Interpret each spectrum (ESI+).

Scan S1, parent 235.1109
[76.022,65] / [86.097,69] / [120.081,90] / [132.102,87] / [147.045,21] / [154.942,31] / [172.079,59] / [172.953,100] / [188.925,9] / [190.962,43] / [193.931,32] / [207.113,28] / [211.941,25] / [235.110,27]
C9H19N2O3S+; most likely C9H18N2O3S as [M+H]+. No structure assigned. This scan alone may not settle the call. (p = 0.93). Observed at 43 s.
Candidates for C9H18N2O3S [M+H]+, with the chance of each: 0.45 Cys-Leu, CC(C)CC(NC(=O)C(N)CS)C(=O)O | 0.03 Cysteinyl-Isoleucine, CCC(C)C(NC(=O)C(N)CS)C(=O)O | 0.52 something else
Assigned peaks: 235.110 precursor | 172.079 C8H14NOS+ loss of CH5NO2 | 132.102 C6H14NO2+ | 120.081 C8H10N+ | 86.097 C5H12N+ | 76.022 C2H6NS+

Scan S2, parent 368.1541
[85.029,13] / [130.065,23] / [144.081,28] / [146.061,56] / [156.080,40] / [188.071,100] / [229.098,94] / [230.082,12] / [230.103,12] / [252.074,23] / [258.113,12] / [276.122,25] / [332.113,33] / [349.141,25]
Tentative composition C17H23N2O7+. The selected precursor is its M+1 isotope peak. (p = 0.61). Observed at 45 s.

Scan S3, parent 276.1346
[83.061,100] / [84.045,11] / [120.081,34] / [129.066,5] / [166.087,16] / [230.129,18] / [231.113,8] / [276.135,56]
[M+H-H2O]+ of C14H19N3O4; a weak lead is Gln-Phe, NC(=O)CCC(N)C(=O)NC(Cc1ccccc1)C(=O)O or something close to it. (p = 0.56). Observed at 45 s.
Candidates, with the chance of each: 0.56 Gln-Phe, NC(=O)CCC(N)C(=O)NC(Cc1ccccc1)C(=O)O as [M+H-H2O]+ | 0.06 N#CCCC(N)C(=O)NC(Cc1ccccc1)C(=O)O as [M+H]+ (in silico) | 0.38 something else
Assigned peaks: 276.135 precursor | 231.113 C13H15N2O2+ loss of CH3NO | 230.129 C13H16N3O+ loss of CH2O2 | 166.087 C9H12NO2+ | 129.066 C5H9N2O2+ | 120.081 C8H10N+ | 84.045 C4H6NO+ | 83.061 C4H7N2+

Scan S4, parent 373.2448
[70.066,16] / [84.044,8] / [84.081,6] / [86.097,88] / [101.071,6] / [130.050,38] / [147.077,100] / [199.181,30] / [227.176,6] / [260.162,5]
[M+H]+ of C17H32N4O5; a weak lead is Ile-Ile-Gln, CCC(C)C(N)C(=O)NC(C(=O)NC(CCC(N)=O)C(=O)O)C(C)CC or something close to it. (p = 0.52). Observed at 46 s.
Candidates for C17H32N4O5 [M+H]+, with the chance of each: 0.12 Ile-Ile-Gln, CCC(C)C(N)C(=O)NC(C(=O)NC(CCC(N)=O)C(=O)O)C(C)CC | 0.04 Ile-Leu-Gln, CCC(C)C(N)C(=O)NC(CC(C)C)C(=O)NC(CCC(N)=O)C(=O)O | 0.03 Leu-Leu-Gln, CC(C)CC(N)C(=O)NC(CC(C)C)C(=O)NC(CCC(N)=O)C(=O)O | 0.81 something else
Assigned peaks: 260.162 C11H22N3O4+ | 227.176 C12H23N2O2+ | 199.181 C11H23N2O+ | 147.077 C5H11N2O3+ | 130.050 C5H8NO3+ | 101.071 C4H9N2O+ | 86.097 C5H12N+ | 84.081 C5H10N+ | 84.044 C4H6NO+ | 70.066 C4H8N+

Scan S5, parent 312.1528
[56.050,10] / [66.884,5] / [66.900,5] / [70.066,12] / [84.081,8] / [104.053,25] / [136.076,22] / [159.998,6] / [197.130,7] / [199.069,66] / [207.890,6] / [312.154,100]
Tentative composition C9H22N5O7+. Possibly formed in the source. (p = 0.52). Observed at 48 s.
Assigned peaks: 312.154 precursor | 84.081 C5H10N+ | 70.066 C4H8N+ | 56.050 C3H6N+

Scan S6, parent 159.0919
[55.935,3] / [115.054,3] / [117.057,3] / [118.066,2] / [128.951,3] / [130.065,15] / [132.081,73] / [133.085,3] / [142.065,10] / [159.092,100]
C10H11N2+; most likely C10H10N2 as [M+H]+. No structure assigned. (p = 0.81). Observed at 48 s.
Candidates for C10H10N2 [M+H]+, with the chance of each: 0.15 1,2,3,4-tetrahydropyrrolo[2,3-b]indole, c1ccc2c3c([nH]c2c1)NCC3 | 0.85 something else
Assigned peaks: 159.092 precursor | 142.065 C10H8N+ loss of NH3 | 132.081 C9H10N+ loss of HCN | 130.065 C9H8N+ loss of CH3N | 115.054 C9H7+ loss of CH4N2

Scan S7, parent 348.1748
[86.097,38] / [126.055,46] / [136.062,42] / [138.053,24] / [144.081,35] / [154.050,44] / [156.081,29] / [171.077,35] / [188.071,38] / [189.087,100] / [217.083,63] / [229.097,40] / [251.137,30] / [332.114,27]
Tentative composition C14H26N3O7+. This scan alone may not settle the call. (p = 0.66). Observed at 48 s.
Candidates for C14H25N3O7 [M+H]+, with the chance of each: 0.08 Ser-Glu-Ile, CCC(C)C(NC(=O)C(CCC(=O)O)NC(=O)C(N)CO)C(=O)O | 0.08 Ser-Glu-Leu, CC(C)CC(NC(=O)C(CCC(=O)O)NC(=O)C(N)CO)C(=O)O | 0.84 something else
Assigned peaks: 229.097 C13H13N2O2+ | 217.083 C8H13N2O5+ | 189.087 C7H13N2O4+ | 188.071 C11H10NO2+ | 171.077 C7H11N2O3+ | 156.081 C11H10N+ | 154.050 C7H8NO3+ | 144.081 C10H10N+ | 126.055 C6H8NO2+ | 86.097 C5H12N+

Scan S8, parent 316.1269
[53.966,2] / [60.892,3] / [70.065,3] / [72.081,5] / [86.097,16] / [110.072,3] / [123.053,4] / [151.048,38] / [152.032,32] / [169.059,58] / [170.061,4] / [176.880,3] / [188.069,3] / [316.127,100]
Likely Phe-Gln, NC(=O)CCC(NC(=O)C(N)Cc1ccccc1)C(=O)O or a close isomer (C14H19N3O4, [M+Na]+). (p = 0.88). Observed at 49 s.
Candidates for C14H19N3O4 [M+Na]+, with the chance of each: 0.88 Phe-Gln, NC(=O)CCC(NC(=O)C(N)Cc1ccccc1)C(=O)O | 0.12 something else
Assigned peaks: 316.127 precursor | 188.069 C9H11NNaO2+ | 169.059 C5H10N2NaO3+ | 152.032 C5H7NNaO3+ | 151.048 C5H8N2NaO2+ | 123.053 C4H8N2NaO+ | 110.072 C5H8N3+ | 86.097 C5H12N+ | 72.081 C4H10N+ | 70.065 C4H8N+

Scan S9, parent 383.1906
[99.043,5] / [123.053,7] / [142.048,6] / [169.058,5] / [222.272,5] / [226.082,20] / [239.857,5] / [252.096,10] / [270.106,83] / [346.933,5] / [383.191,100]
C15H28N4NaO6+; most likely C15H28N4O6 as [M+Na]+. No structure assigned. This ion alone may not settle the call. (p = 0.76). Observed at 50 s.
Assigned peaks: 383.191 precursor | 270.106 C9H17N3NaO5+ | 252.096 C9H15N3NaO4+ | 142.048 C4H9NNaO3+ | 123.053 C4H8N2NaO+

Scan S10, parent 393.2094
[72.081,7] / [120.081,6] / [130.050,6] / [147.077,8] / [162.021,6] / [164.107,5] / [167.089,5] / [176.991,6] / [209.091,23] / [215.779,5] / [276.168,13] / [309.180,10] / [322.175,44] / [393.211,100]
Tentative composition C17H30N4NaO5+. This ion alone may not settle the call. (p = 0.56). Observed at 50 s.
Assigned peaks: 393.211 precursor | 276.168 C13H23N3NaO2+ | 209.091 C8H14N2NaO3+ | 164.107 C10H14NO+ | 147.077 C5H11N2O3+ | 130.050 C5H8NO3+ | 120.081 C8H10N+ | 72.081 C4H10N+

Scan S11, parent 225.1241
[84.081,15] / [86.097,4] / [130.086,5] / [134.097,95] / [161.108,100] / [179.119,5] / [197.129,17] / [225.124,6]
[M+H]+ of C11H16N2O3; best candidate, uncertain: 2-amino-6-(2-formylpyrrol-1-yl)hexanoic acid, NC(CCCCn1cccc1C=O)C(=O)O. (p = 0.53). Observed at 65 s.
Candidates for C11H16N2O3 [M+H]+, with the chance of each: 0.53 2-amino-6-(2-formylpyrrol-1-yl)hexanoic acid, NC(CCCCn1cccc1C=O)C(=O)O | 0.47 something else
Assigned peaks: 225.124 precursor | 197.129 C10H17N2O2+ loss of CO | 179.119 C10H15N2O+ loss of CH2O2 | 161.108 C10H13N2+ loss of CH2O2 + H2O | 134.097 C9H12N+ loss of C2H5NO3 | 130.086 C6H12NO2+ loss of C5H5NO | 86.097 C5H12N+ | 84.081 C5H10N+

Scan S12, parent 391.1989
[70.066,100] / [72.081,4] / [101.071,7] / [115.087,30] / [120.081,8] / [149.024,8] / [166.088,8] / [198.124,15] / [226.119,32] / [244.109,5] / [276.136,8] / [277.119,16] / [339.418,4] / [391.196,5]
Likely Pro-Gln-Phe, NC(=O)CCC(NC(=O)C1CCCN1)C(=O)NC(Cc1ccccc1)C(=O)O or a close isomer (C19H26N4O5, [M+H]+). (p = 0.75). Observed at 116 s.
Candidates for C19H26N4O5 [M+H]+, with the chance of each: 0.75 Pro-Gln-Phe, NC(=O)CCC(NC(=O)C1CCCN1)C(=O)NC(Cc1ccccc1)C(=O)O | 0.25 something else
Assigned peaks: 391.196 precursor | 277.119 C14H17N2O4+ | 276.136 C14H18N3O3+ | 244.109 C13H14N3O2+ | 226.119 C10H16N3O3+ | 198.124 C9H16N3O2+ | 149.024 C8H5O3+ | 120.081 C8H10N+ | 115.087 C5H11N2O+ | 101.071 C4H9N2O+ | 72.081 C4H10N+ | 70.066 C4H8N+

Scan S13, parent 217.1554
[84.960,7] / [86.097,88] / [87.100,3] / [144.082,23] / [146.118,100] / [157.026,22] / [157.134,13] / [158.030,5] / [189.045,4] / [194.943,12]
C10H21N2O3+; most likely C10H20N2O3 as [M+H]+. No structure assigned. This scan alone may not settle the call. (p = 0.89). Observed at 116 s.
Assigned peaks: 157.134 C8H17N2O+ loss of C2H4O2 | 146.118 C7H16NO2+ loss of C3H5NO | 86.097 C5H12N+

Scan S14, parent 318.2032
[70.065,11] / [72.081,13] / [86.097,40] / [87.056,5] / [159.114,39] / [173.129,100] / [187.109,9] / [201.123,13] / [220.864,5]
[M+H]+ of C14H27N3O5; a weak lead is Ser-Val-Leu, CC(C)CC(NC(=O)C(NC(=O)C(N)CO)C(C)C)C(=O)O or something close to it. Class: Carboxylic acids and derivatives. (p = 0.52). Observed at 122 s.
Candidates for C14H27N3O5 [M+H]+, with the chance of each: 0.20 Ser-Val-Ile, CCC(C)C(NC(=O)C(NC(=O)C(N)CO)C(C)C)C(=O)O | 0.15 Ser-Val-Leu, CC(C)CC(NC(=O)C(NC(=O)C(N)CO)C(C)C)C(=O)O | 0.07 Ser-Leu-Val, CC(C)CC(NC(=O)C(N)CO)C(=O)NC(C(=O)O)C(C)C | 0.58 something else
Assigned peaks: 201.123 C9H17N2O3+ | 187.109 C8H15N2O3+ | 173.129 C8H17N2O2+ | 159.114 C7H15N2O2+ | 87.056 C3H7N2O+ | 86.097 C5H12N+ | 72.081 C4H10N+ | 70.065 C4H8N+

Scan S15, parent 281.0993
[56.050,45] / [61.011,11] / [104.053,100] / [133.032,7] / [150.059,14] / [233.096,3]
Likely H-met-met-oh, CSCCC(N)C(=O)NC(CCSC)C(=O)O or a close isomer (C10H20N2O3S2, [M+H]+). (p = 0.78). Observed at 123 s.
Candidates for C10H20N2O3S2 [M+H]+, with the chance of each: 0.78 H-met-met-oh, CSCCC(N)C(=O)NC(CCSC)C(=O)O | 0.22 something else
Assigned peaks: 150.059 C5H12NO2S+ | 133.032 C5H9O2S+ | 104.053 C4H10NS+ | 61.011 C2H5S+ | 56.050 C3H6N+

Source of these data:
Organism: Mus musculus
Mass spectrometer: Q Exactive
Preparation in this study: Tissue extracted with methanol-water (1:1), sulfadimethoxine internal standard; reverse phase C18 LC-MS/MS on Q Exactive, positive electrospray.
Extract: methanol-water (1:1)
Method: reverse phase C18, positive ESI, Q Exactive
Material: stomach
Dataset: ABX 3D Mouse Plates 1-16
Tags: 3DMouse
